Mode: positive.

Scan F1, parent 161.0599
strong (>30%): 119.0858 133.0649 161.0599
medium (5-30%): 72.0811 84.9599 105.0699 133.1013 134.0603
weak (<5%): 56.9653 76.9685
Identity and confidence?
Ion formula C10H9O2+; adduct and structure open. Observed at 2.3 min.

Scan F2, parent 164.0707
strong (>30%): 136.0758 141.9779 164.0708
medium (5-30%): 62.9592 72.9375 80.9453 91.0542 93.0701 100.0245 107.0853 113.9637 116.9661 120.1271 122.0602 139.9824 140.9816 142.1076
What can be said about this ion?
Ion formula C9H10NO2+; adduct and structure open. This ion alone may not settle the call. Observed at 2.3 min.

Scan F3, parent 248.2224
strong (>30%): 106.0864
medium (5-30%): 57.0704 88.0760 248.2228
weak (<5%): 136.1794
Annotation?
Tentative composition C13H30NO3+. Confidence 0.90. Observed at 2.2 min.
Peaks: 248.2228 C13H30NO3+ precursor; 106.0864 C4H12NO2+; 88.0760 C4H10NO+; 57.0704 C4H9+

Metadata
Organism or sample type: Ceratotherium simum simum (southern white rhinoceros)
MS platform: Q Exactive
Sex: female
Material: feces
Health: healthy
Extract: methanol-water (1:1)
Method: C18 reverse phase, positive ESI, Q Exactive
Data set: SD Zoo - Rhino fecal samples 2019
Tags: Rhino, fecal
Accession: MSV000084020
